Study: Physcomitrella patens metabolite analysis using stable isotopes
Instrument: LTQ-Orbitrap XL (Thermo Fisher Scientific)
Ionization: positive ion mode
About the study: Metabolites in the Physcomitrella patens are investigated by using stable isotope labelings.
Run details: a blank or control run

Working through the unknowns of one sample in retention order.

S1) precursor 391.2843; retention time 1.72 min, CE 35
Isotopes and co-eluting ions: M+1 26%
(149.022,1.00) [C8H5O3+]  (167.057,0.24)  (278.936,0.43)
Assignment: Best ion formula, uncertain: C24H39O4+.

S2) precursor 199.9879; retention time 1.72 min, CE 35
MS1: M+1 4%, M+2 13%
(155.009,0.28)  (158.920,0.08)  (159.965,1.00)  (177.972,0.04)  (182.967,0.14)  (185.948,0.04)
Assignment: Reads as inorganic or metal-containing ion.

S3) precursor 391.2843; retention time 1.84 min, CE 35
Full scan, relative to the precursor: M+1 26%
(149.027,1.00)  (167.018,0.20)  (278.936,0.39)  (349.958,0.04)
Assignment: Best ion formula, uncertain: C24H39O4+. Some main peaks are unassigned, so the spectrum may be mixed.

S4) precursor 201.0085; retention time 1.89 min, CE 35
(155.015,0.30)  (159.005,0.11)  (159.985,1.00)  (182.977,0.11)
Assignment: Reads as inorganic or metal-containing ion. A better scan would help confirm this. The spectrum may be mixed.

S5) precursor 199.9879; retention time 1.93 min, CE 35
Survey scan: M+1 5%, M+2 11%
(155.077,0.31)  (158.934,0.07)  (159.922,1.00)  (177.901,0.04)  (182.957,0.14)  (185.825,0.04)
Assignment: Reads as inorganic or metal-containing ion.

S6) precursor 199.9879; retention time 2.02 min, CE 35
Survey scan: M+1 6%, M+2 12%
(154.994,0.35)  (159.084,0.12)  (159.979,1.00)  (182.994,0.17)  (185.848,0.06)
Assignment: Reads as inorganic or metal-containing ion. A better scan would help confirm this.

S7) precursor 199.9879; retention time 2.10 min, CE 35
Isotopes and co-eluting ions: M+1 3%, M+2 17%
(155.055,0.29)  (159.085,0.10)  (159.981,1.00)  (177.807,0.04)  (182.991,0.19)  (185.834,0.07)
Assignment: Reads as inorganic or metal-containing ion. A better scan would help confirm this.

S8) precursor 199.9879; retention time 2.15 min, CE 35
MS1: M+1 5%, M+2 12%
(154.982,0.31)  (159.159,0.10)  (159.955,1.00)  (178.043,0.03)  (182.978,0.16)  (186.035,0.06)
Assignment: Reads as inorganic or metal-containing ion.

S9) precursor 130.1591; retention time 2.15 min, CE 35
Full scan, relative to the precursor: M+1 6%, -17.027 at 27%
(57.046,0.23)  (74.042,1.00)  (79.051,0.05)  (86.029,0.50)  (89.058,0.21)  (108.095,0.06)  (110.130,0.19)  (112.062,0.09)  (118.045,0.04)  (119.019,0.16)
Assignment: Best ion formula, uncertain: C8H20N+. Some main peaks are unassigned, so the spectrum may be mixed.

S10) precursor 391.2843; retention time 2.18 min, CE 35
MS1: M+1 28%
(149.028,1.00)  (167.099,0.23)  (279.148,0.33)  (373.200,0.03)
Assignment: Best ion formula, uncertain: C24H39O4+. Some main peaks are unassigned, so the spectrum may be mixed.

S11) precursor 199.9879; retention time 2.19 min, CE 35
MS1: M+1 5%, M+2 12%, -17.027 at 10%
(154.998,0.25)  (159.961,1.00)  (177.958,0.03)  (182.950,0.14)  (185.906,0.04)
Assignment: Reads as inorganic or metal-containing ion.

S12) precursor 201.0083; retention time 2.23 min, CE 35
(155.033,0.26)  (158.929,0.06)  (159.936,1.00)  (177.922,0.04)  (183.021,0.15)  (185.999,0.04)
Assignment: Reads as inorganic or metal-containing ion. A better scan would help confirm this. The spectrum may be mixed.

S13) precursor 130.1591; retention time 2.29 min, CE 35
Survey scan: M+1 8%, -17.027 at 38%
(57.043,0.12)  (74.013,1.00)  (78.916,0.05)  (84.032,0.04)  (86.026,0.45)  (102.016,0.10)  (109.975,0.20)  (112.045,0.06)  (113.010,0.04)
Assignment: Best ion formula, uncertain: C8H20N+. Some main peaks are unassigned, so the spectrum may be mixed.

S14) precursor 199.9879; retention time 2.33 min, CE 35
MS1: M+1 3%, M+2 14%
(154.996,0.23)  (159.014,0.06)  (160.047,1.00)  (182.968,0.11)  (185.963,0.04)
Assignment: Reads as inorganic or metal-containing ion. A better scan would help confirm this.

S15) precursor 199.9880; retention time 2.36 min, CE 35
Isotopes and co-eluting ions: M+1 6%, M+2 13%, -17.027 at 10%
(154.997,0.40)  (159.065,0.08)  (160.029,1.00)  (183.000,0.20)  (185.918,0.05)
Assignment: Reads as inorganic or metal-containing ion. A better scan would help confirm this.

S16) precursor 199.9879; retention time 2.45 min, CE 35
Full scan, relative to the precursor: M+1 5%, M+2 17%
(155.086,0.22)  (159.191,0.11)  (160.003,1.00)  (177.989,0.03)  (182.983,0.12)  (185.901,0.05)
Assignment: Reads as inorganic or metal-containing ion. A better scan would help confirm this.

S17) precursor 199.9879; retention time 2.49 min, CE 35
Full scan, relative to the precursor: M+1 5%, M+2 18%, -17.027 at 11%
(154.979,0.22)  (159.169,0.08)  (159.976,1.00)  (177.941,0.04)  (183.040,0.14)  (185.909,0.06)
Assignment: Reads as inorganic or metal-containing ion.

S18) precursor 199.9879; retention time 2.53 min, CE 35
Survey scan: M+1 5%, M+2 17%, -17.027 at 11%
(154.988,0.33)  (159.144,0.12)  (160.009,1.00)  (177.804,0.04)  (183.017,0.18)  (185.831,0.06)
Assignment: Reads as inorganic or metal-containing ion. A better scan would help confirm this.

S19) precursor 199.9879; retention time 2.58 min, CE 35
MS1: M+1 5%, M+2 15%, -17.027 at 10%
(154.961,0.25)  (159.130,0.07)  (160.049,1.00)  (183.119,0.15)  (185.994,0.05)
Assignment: Reads as inorganic or metal-containing ion. A better scan would help confirm this.

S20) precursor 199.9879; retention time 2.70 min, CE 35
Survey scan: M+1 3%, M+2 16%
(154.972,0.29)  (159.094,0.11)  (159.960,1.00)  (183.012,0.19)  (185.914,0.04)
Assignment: Reads as inorganic or metal-containing ion.

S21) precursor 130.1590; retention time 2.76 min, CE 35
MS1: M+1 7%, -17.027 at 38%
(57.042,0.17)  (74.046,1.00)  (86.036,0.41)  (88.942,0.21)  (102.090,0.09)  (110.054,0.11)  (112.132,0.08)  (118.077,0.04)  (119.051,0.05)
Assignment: Best ion formula, uncertain: C8H20N+. Some main peaks are unassigned, so the spectrum may be mixed.

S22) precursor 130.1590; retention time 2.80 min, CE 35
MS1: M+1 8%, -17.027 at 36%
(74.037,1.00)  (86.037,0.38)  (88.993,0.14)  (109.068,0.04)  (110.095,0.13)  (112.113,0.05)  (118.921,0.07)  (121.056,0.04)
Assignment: Best ion formula, uncertain: C8H20N+. Some main peaks are unassigned, so the spectrum may be mixed.

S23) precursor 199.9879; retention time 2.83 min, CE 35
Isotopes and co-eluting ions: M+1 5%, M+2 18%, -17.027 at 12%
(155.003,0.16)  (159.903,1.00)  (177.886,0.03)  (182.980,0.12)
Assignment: Reads as inorganic or metal-containing ion.

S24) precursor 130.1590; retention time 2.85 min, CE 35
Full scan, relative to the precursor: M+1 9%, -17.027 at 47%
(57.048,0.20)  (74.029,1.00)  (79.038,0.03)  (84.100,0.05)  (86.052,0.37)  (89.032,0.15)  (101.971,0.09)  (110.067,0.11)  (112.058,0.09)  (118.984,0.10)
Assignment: Best ion formula, uncertain: C8H20N+. Some main peaks are unassigned, so the spectrum may be mixed.

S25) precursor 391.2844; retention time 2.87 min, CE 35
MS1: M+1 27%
(149.022,1.00) [C8H5O3+]  (167.078,0.15)  (279.047,0.27)  (373.117,0.03)
Assignment: Best ion formula, uncertain: C24H39O4+.
